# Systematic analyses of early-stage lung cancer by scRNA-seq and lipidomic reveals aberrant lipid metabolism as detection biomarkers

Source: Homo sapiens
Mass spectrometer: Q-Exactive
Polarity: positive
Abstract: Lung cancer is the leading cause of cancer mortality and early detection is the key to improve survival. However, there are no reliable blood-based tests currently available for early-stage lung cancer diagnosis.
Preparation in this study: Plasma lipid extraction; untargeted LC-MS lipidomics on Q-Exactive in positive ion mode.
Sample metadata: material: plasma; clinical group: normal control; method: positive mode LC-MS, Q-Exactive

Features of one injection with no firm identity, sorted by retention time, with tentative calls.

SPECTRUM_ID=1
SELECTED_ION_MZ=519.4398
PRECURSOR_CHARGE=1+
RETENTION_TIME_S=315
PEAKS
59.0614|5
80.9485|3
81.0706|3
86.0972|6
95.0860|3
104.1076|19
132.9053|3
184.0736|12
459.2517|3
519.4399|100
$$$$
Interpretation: By mass alone: 104.1076 C5H14NO+, 95.0860 C7H11+, 86.0972 C5H12N+, 81.0706 C6H9+, 59.0614 C2H7N2+. Commonly read as 104.1076 (choline), though other structures fit.

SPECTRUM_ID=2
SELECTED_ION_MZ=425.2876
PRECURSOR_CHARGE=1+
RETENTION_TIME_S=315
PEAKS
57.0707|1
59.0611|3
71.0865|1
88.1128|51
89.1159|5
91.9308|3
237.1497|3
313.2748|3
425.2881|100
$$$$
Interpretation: By mass alone: 88.1128 C5H14N+, 59.0611 C2H7N2+.

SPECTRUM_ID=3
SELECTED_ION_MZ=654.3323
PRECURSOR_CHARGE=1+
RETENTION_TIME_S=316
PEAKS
57.0708|11 <C4H9+>
83.0500|10 <C5H7O+>
147.1172|17 <C11H15+>
260.9930|5 <C5H11O8P2+>
337.0240|22
393.0868|18 <C15H23O8P2+>
525.1816|5 <C25H35O8P2+>
581.2438|6 <C29H43O8P2+ (loss of C4H11N)>
637.3066|100 <C33H51O8P2+ (loss of NH3)>
638.3103|23
$$$$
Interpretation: [M+NH4]+ of C33H50O8P2; best candidate, uncertain: CC(C)(C)c1ccc(OP2(=O)OCC3(CO2)COP(=O)(Oc2ccc(C(C)(C)C)cc2C(C)(C)C)OC3)c(C(C)(C)C)c1. Estimated probability 0.63.
Structure candidates for C33H50O8P2 [M+NH4]+, most likely first: CC(C)(C)c1ccc(OP2(=O)OCC3(CO2)COP(=O)(Oc2ccc(C(C)(C)C)cc2C(C)(C)C)OC3)c(C(C)(C)C)c1: 0.63; something else: 0.37

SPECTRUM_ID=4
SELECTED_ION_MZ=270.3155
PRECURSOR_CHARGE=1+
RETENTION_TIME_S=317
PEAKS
57.0708|24 <C4H9+>
71.0863|30 <C5H11+>
83.0863|6 <C6H11+>
85.1019|16 <C6H13+>
95.0862|12
109.1017|7
175.1484|8
193.1591|5
228.1960|5
270.3157|100 <C18H40N+ precursor>
$$$$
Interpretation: Composition C18H40N+; not identified further. Class: Organonitrogen compounds. A better scan would help confirm this. Estimated probability 0.98.

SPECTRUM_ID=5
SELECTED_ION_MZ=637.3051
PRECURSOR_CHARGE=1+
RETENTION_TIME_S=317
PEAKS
57.0708|15 <C4H9+>
83.0499|15 <C5H7O+>
147.1172|20 <C11H15+>
251.0467|4
260.9928|5
337.0242|27
393.0870|23
525.1821|4 <C15H30N6NaO13+>
581.2428|4 <C19H38N6NaO13+ (loss of C4H8)>
637.3066|100 <C23H46N6NaO13+ precursor>
$$$$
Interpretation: Ion formula probably C23H46N6NaO13+. A better scan would help confirm this. Estimated probability 0.72.

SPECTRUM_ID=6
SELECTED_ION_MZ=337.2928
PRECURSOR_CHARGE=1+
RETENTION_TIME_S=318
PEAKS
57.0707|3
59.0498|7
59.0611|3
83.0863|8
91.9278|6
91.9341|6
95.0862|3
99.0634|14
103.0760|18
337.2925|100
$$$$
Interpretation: By mass alone: 95.0862 C7H11+, 83.0863 C6H11+, 59.0611 C2H7N2+, 59.0498 C3H7O+, 57.0707 C4H9+.

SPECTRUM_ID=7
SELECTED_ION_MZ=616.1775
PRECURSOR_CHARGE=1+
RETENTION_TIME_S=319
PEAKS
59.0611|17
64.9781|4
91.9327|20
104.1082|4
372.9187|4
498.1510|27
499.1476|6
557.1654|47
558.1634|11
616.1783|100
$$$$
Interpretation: By mass alone: 104.1082 C5H14NO+, 59.0611 C2H7N2+.

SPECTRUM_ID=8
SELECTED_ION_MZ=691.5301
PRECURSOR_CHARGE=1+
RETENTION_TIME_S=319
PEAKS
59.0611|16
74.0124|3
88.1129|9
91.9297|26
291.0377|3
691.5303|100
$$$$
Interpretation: By mass alone: 88.1129 C5H14N+, 59.0611 C2H7N2+.

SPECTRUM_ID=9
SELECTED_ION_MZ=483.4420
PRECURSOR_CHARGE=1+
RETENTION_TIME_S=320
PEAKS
57.0709|96 <C4H9+>
59.0613|67
71.0864|100 <C5H11+>
85.1020|74 <C6H13+>
101.0604|52 <C5H9O2+>
104.1076|41
111.0448|41 <C6H7O2+>
129.0550|44 <C6H9O3+>
147.0658|43 <C6H11O4+>
437.2189|39
$$$$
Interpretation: C30H59O4+; most likely C30H58O4 as [M+H]+. No structure assigned. Estimated probability 0.74.
Structure candidates for C30H58O4 [M+H]+, most likely first: bis(10-methylundecyl) hexanedioate, CC(C)CCCCCCCCCOC(=O)CCCCC(=O)OCCCCCCCCCC(C)C: 0.07; didodecyl hexanedioate, CCCCCCCCCCCCOC(=O)CCCCC(=O)OCCCCCCCCCCCC: 0.04; something else: 0.89

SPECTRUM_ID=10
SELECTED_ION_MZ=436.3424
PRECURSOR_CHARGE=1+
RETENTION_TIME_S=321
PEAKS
57.0706|11 <C4H9+>
59.0611|12
71.0864|24 <C5H11+>
73.0291|10 <C3H5O2+>
89.0604|16
91.9302|16
117.0549|34 <C5H9O3+>
149.0237|100 <C8H5O3+>
167.0340|17 <C8H7O4+>
223.1178|24
$$$$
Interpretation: Ion formula probably C26H46NO4+. Estimated probability 0.88.
Structure candidates for C26H42O4 [M+NH4]+, most likely first: Diisononyl phthalate, CC(C)CCCCCCOC(=O)c1ccccc1C(=O)OCCCCCCC(C)C: 0.26; Dinonyl phthalate, CCCCCCCCCOC(=O)c1ccccc1C(=O)OCCCCCCCCC: 0.04; Octyl decyl phthalate, CCCCCCCCCCOC(=O)c1ccccc1C(=O)OCCCCCCCC: 0.04; something else: 0.66

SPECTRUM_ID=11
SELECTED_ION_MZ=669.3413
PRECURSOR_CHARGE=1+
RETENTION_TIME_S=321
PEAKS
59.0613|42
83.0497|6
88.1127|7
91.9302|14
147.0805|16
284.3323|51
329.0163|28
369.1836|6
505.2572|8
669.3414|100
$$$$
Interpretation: By mass alone: 88.1127 C5H14N+, 59.0613 C2H7N2+.

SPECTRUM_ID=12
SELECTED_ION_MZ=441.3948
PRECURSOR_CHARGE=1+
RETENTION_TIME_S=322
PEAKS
57.0709|18 <C4H9+>
59.0613|100
71.0864|29 <C5H11+>
85.1017|12 <C6H13+>
88.1125|12
91.9305|9
101.0603|29 <C5H9O2+>
111.0445|23 <C6H7O2+>
129.0549|27 <C6H9O3+>
147.0654|26 <C6H11O4+>
$$$$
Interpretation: C27H53O4+; most likely C27H52O4 as [M+H]+. No structure assigned. Estimated probability 0.90.
Structure candidates for C27H52O4 [M+H]+, most likely first: CCCCCCCCCCCCCOC(=O)CCCCC(=O)OCCCCCCCC (in silico): 0.14; something else: 0.86

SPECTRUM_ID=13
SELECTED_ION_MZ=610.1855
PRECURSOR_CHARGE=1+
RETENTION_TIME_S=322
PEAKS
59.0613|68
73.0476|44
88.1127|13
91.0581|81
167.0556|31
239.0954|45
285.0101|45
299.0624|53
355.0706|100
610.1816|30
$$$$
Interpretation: Likely siloxane background ion. Estimated probability 0.95.

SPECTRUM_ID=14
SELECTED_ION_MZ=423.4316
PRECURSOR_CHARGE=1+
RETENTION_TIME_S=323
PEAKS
58.0661|18 <C3H8N+>
81.0707|2
84.0816|39 <C5H10N+>
88.1128|100 <C5H14N+>
89.0606|2
123.1172|17 <C9H15+>
284.2957|4
350.3434|3
423.4316|36 <C27H55N2O+ precursor>
$$$$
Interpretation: Likely N-(2,2,6,6-tetramethylpiperidin-4-yl)octadecanamide, CCCCCCCCCCCCCCCCCC(=O)NC1CC(C)(C)NC(C)(C)C1 or a close isomer (C27H54N2O, [M+H]+). Estimated probability 0.74.
Structure candidates for C27H54N2O [M+H]+, most likely first: N-(2,2,6,6-tetramethylpiperidin-4-yl)octadecanamide, CCCCCCCCCCCCCCCCCC(=O)NC1CC(C)(C)NC(C)(C)C1: 0.74; something else: 0.26

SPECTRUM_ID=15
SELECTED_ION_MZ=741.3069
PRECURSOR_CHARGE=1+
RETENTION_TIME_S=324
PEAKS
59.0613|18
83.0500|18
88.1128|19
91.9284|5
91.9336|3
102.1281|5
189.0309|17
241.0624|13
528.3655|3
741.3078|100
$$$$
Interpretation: By mass alone: 102.1281 C6H16N+, 88.1128 C5H14N+, 59.0613 C2H7N2+.
